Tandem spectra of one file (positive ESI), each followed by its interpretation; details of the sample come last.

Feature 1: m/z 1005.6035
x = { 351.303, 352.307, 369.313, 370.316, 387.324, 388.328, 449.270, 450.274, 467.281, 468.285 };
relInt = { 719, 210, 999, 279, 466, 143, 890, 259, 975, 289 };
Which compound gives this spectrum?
Best ion formula, uncertain: C52H93O14S2+. Another ion of the same compound would help confirm this. Elutes at 4.9 min.
Peak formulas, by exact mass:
- 351.303 = C26H39+
- 369.313 = C26H41O+
- 387.324 = C26H43O2+

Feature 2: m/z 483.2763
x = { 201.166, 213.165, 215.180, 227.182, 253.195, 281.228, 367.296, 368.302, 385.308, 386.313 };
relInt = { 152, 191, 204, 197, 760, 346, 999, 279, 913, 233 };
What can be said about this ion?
Composition C26H43O6S+; not identified further. Likely class: Steroids and steroid derivatives. Elutes at 4.5 min.
Peak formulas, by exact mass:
- 201.166 = C12H25S+
- 215.180 = C16H23+
- 227.182 = C14H27S+
- 253.195 = C19H25+
- 385.308 = C26H41O2+ (loss of H2O4S)

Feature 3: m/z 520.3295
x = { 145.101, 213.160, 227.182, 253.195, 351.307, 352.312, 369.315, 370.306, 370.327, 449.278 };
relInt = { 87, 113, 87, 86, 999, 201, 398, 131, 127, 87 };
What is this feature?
Best ion formula, uncertain: C26H50NO7S+. Likely class: Steroids and steroid derivatives. Elutes at 5.1 min.
Structure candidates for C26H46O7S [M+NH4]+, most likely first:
- CCC1C(O)C2C3CCC(C(C)CCCOS(=O)(=O)O)C3(C)CC(O)C2C2(C)CCC(O)CC12 40%
- other 60%
Peak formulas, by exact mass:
- 145.101 = C11H13+
- 227.182 = C14H27S+
- 253.195 = C19H25+
- 351.307 = C23H43S+ (loss of C3H7NO7)
- 369.315 = C23H45OS+ (loss of C3H5NO6)

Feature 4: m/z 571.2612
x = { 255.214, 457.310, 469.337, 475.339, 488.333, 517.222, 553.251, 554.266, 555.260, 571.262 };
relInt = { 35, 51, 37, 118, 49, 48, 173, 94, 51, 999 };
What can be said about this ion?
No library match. No confident formula. Precursor loses H2O to 553.251. Elutes at 4.9 min.

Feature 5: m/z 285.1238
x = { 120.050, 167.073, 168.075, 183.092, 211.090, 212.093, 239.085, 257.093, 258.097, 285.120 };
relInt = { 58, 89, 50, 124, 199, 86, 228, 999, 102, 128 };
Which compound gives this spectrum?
Best ion formula, uncertain: C16H17N2O3+. Elutes at 5.3 min.
Peak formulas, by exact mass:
- 183.092 = C12H11N2+ (loss of C4H6O3)
- 257.093 = C14H13N2O3+ (loss of C2H4)
- 285.120 = C16H17N2O3+ (precursor)

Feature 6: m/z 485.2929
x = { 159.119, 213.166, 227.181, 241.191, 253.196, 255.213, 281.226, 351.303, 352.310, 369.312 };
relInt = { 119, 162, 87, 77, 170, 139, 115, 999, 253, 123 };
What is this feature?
Composition C26H45O6S+; not identified further. Much of the strong signal is not assigned to this ion. Elutes at 5.1 min.

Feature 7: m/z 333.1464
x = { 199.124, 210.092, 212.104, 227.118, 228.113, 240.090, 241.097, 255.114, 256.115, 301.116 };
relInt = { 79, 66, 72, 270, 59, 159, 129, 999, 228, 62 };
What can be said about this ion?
Best ion formula, uncertain: C17H21N2O5+. Another ion of the same compound would help confirm this. Elutes at 3.6 min.
Peak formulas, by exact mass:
- 199.124 = C13H15N2+ (loss of C4H6O5)
- 210.092 = C14H12NO+ (loss of C3H9NO4)
- 227.118 = C14H15N2O+ (loss of C3H6O4)
- 241.097 = C14H13N2O2+ (loss of C3H8O3)
- 255.114 = C15H15N2O2+ (loss of C2H6O3)
- 301.116 = C16H17N2O4+ (loss of CH4O)

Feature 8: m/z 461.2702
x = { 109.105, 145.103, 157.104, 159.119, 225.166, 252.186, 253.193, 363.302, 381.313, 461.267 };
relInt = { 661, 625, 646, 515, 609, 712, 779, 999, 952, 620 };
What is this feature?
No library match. No confident formula. Precursor loses SO3 to 381.313. Elutes at 5.3 min.

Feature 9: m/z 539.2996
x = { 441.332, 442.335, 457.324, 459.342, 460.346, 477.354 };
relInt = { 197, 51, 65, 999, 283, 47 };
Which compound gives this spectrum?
Ion C27H48NaO7S+, likely [M+Na]+ of C27H48O7S; structure open. Likely class: Steroids and steroid derivatives. Elutes at 5.3 min.
Peak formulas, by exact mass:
- 441.332 = C27H46NaO3+ (loss of H2O4S)
- 457.324 = C27H46NaO4+ (loss of H2O3S)
- 459.342 = C27H48NaO4+ (loss of SO3)

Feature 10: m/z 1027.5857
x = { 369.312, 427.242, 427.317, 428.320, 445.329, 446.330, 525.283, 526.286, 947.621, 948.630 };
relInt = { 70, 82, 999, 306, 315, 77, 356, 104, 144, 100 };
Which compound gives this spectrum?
Best ion formula, uncertain: C52H92NaO14S2+. Elutes at 5.1 min.
Peak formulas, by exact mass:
- 947.621 = C52H92NaO11S+ (loss of SO3)

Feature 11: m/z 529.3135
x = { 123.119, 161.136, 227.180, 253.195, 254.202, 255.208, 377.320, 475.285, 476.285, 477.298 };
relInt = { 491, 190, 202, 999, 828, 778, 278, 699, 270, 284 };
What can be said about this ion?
Best ion formula, uncertain: C28H49O7S+. Likely class: Steroids and steroid derivatives. Elutes at 5.5 min.
Peak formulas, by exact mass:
- 161.136 = C9H21S+
- 227.180 = C17H23+
- 253.195 = C19H25+
- 255.208 = C19H27+
- 377.320 = C25H45S+ (loss of C3H4O7)
- 475.285 = C28H43O4S+ (loss of 3 H2O)

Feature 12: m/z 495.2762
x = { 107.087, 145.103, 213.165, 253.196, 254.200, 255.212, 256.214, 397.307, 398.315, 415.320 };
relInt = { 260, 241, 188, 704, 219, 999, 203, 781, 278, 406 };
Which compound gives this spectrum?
Best ion formula, uncertain: C27H43O6S+. Another ion of the same compound would help confirm this. Elutes at 4.8 min.
Peak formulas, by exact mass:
- 145.103 = C8H17S+
- 397.307 = C27H41O2+ (loss of H2O4S)
- 415.320 = C27H43O3+ (loss of SO3)

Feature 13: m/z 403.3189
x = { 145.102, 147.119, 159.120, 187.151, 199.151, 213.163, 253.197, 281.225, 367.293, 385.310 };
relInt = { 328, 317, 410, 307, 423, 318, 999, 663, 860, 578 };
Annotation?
Best ion formula, uncertain: C26H43O3+. Another ion of the same compound would help confirm this. Much of the strong signal is not assigned to this ion. Elutes at 4.5 min.

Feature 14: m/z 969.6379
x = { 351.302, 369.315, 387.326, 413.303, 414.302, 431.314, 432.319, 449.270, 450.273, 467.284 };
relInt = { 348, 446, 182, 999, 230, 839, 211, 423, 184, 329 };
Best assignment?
Best ion formula, uncertain: C60H89O10+. Another ion of the same compound would help confirm this. Elutes at 5.1 min.
Peak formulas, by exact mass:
- 351.302 = C26H39+
- 369.315 = C26H41O+
- 387.326 = C26H43O2+
- 413.303 = C27H41O3+
- 431.314 = C27H43O4+
- 467.284 = C22H43O10+

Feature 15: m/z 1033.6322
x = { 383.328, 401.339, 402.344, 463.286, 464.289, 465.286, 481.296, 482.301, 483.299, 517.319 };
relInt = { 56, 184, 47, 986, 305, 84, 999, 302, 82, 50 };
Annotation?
Best ion formula, uncertain: C54H97O14S2+. Likely class: Steroids and steroid derivatives. Elutes at 5.3 min.
Peak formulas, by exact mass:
- 383.328 = C27H43O+
- 401.339 = C27H45O2+

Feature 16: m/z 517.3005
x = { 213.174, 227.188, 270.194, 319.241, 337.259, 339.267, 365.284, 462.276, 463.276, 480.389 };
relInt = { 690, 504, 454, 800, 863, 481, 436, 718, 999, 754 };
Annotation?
[M+H]+ of C26H45NO7S; a weak lead is CC(CC(O)C(=O)NCCS(=O)(=O)O)C1CCC2C3C(O)CC4CC(O)CCC4(C)C3CCC12C or something close to it. The selected precursor is its M+1 isotope peak. Elutes at 4.4 min.

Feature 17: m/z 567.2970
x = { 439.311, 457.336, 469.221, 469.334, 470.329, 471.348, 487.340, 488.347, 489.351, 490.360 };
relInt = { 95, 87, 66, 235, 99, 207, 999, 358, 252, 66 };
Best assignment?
Best ion formula, uncertain: C28H48NaO8S+. Elutes at 4.9 min.

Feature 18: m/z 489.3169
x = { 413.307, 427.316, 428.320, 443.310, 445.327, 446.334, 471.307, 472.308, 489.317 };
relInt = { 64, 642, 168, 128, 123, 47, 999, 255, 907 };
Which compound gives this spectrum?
Ion C27H46NaO6+, likely [M+Na]+ of C27H46O6; structure open. Likely class: Steroids and steroid derivatives. Elutes at 5.2 min.
Structure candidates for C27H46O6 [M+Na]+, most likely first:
- CC(CCC(O)C(C)C(=O)O)C1CCC2C3C(O)CC4CC(O)CCC4(C)C3CC(O)C12C 7%
- CC(CCCC(C)(O)C(=O)O)C1CCC2C3C(O)CC4CC(O)CCC4(C)C3CC(O)C12C 5%
- other 88%
Peak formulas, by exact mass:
- 413.307 = C27H41O3+ (loss of H5NaO3)
- 427.316 = C26H44NaO3+ (loss of CH2O3)
- 443.310 = C26H44NaO4+ (loss of CH2O2)
- 445.327 = C26H46NaO4+ (loss of CO2)
- 471.307 = C27H44NaO5+ (loss of H2O)
- 489.317 = C27H46NaO6+ (precursor)

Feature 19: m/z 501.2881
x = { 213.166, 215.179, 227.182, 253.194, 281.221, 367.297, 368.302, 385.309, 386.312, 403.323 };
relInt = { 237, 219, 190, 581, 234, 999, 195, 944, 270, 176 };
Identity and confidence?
Composition C26H45O7S+; not identified further. Likely class: Steroids and steroid derivatives. Elutes at 4.6 min.
Peak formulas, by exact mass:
- 213.166 = C13H25S+
- 215.179 = C16H23+
- 227.182 = C14H27S+
- 253.194 = C19H25+
- 385.309 = C23H45O2S+ (loss of C3O5)
- 403.323 = C26H43O3+ (loss of H2O4S)

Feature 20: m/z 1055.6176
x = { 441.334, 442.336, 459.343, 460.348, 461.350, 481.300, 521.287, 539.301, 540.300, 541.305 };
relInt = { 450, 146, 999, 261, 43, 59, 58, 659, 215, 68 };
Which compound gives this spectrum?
Best ion formula, uncertain: C54H96NaO14S2+. Elutes at 5.4 min.

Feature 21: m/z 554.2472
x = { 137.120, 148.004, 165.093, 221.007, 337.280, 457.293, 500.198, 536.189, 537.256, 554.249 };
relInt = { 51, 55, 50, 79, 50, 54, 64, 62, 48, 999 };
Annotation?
Best ion formula, uncertain: C29H36N3O8+. This scan alone may not settle the call. Elutes at 4.3 min.

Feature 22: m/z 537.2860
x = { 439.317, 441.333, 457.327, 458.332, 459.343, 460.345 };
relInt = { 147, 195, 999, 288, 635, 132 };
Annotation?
Ion C27H46NaO7S+, likely [M+Na]+ of C27H46O7S; structure open. Likely class: Steroids and steroid derivatives. Elutes at 5.3 min.
Peak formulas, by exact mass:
- 439.317 = C27H44NaO3+ (loss of H2O4S)
- 441.333 = C27H46NaO3+ (loss of O4S)
- 457.327 = C27H46NaO4+ (loss of SO3)

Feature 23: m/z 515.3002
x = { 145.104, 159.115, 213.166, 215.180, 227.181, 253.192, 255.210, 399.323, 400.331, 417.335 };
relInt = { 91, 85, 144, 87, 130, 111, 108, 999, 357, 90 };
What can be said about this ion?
Composition C27H47O7S+; not identified further. Much of the strong signal is not assigned to this ion. Elutes at 4.8 min.

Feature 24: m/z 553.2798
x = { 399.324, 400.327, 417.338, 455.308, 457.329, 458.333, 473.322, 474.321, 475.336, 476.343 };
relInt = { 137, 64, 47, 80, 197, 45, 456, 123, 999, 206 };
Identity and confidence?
Ion C27H46NaO8S+, likely [M+Na]+ of C27H46O8S; structure open. Much of the strong signal is not assigned to this ion. Elutes at 4.8 min.

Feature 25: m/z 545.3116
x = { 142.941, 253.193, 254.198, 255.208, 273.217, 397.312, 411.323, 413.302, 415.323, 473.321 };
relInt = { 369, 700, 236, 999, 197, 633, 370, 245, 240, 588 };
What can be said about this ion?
Ion C28H49O8S+, likely [M+H]+ of C28H48O8S; structure open. Likely class: Steroids and steroid derivatives. This scan alone may not settle the call. Elutes at 4.7 min.
Peak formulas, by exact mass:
- 253.193 = C19H25+
- 255.208 = C19H27+
- 413.302 = C27H41O3+ (loss of CH8O5S)

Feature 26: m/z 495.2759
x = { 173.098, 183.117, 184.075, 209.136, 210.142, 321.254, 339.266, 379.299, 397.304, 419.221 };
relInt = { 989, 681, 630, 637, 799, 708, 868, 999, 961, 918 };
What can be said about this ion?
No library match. No confident formula. Elutes at 5.5 min.

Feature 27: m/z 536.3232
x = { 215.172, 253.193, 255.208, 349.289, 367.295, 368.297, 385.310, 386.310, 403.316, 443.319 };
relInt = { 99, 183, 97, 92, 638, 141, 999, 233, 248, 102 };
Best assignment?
Likely CC(CCC(CCO)OS(=O)(=O)O)C1CCC2C3C(O)CC4CC(O)CCC4(C)C3CC(O)C12C or a close isomer (C26H46O8S, [M+NH4]+). Likely class: Steroids and steroid derivatives. Elutes at 4.6 min.
Structure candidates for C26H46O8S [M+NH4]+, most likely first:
- CC(CCC(CCO)OS(=O)(=O)O)C1CCC2C3C(O)CC4CC(O)CCC4(C)C3CC(O)C12C 42%
- CC(CCC(O)CCOS(=O)(=O)O)C1CCC2C3C(O)CC4CC(O)CCC4(C)C3CC(O)C12C (in silico) 4%
- other 54%
Peak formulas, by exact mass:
- 253.193 = C19H25+
- 255.208 = C19H27+
- 349.289 = C23H41S+ (loss of C3H9NO8)
- 385.310 = C23H45O2S+ (loss of C3H5NO6)
- 443.319 = C25H47O4S+ (loss of CH3NO4)

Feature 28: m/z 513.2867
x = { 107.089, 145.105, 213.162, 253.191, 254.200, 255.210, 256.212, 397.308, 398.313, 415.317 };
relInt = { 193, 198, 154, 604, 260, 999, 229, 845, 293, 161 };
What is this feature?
Best ion formula, uncertain: C27H45O7S+. This scan alone may not settle the call. Much of the strong signal is not assigned to this ion. Elutes at 4.7 min.

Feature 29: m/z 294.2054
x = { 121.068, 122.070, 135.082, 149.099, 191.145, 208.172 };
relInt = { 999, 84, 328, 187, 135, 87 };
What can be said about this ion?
Composition C17H28NO3+; not identified further. This scan alone may not settle the call. Much of the strong signal is not assigned to this ion. Elutes at 4.5 min.

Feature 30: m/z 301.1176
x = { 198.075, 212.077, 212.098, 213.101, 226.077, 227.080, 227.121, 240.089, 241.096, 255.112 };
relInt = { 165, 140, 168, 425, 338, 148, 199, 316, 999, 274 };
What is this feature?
Ion C16H17N2O4+, likely [M+H]+ of C16H16N2O4; structure open. Elutes at 3.7 min.
Peak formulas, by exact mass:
- 198.075 = C9H12NO4+ (loss of C7H5N)
- 213.101 = C13H13N2O+ (loss of C3H4O3)
- 241.096 = C14H13N2O2+ (loss of C2H4O2)
- 255.112 = C15H15N2O2+ (loss of CH2O2)

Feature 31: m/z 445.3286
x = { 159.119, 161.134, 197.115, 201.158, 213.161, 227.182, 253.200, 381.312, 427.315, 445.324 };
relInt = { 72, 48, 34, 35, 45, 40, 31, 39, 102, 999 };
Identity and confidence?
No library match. No confident formula. Precursor loses CH2O2 + H2O to 381.312. Elutes at 5.6 min.

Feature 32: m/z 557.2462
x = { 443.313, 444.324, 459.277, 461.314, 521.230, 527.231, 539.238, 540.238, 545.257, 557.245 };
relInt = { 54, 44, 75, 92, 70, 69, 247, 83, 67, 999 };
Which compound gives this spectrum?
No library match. No confident formula. Precursor loses H2O to 539.238. Elutes at 4.6 min.

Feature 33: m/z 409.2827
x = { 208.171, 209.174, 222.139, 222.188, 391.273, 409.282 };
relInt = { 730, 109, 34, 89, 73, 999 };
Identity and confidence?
Best ion formula, uncertain: C26H37N2O2+. Likely class: Quinolizidines. Elutes at 3.5 min.
Peak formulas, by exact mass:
- 208.171 = C13H22NO+
- 391.273 = C26H35N2O+ (loss of H2O)
- 409.282 = C26H37N2O2+ (precursor)

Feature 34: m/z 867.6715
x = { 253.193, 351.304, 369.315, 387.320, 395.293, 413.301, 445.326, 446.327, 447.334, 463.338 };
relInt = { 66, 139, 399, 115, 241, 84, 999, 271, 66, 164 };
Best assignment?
Ion C52H92NaO8+, likely [2M+Na]+ of C26H46O4; structure open. Another ion of the same compound would help confirm this. Elutes at 5.6 min.
Peak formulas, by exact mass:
- 387.320 = C24H44NaO2+
- 445.326 = C26H46NaO4+
- 447.334 = C24H47O7+

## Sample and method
Source given for the study: animalia
Acquired on: maXis
Preparation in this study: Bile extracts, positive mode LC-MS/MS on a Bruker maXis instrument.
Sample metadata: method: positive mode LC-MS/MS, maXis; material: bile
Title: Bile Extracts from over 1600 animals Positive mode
Keywords: Bile Acids, Animals, Bile Salts
Accession: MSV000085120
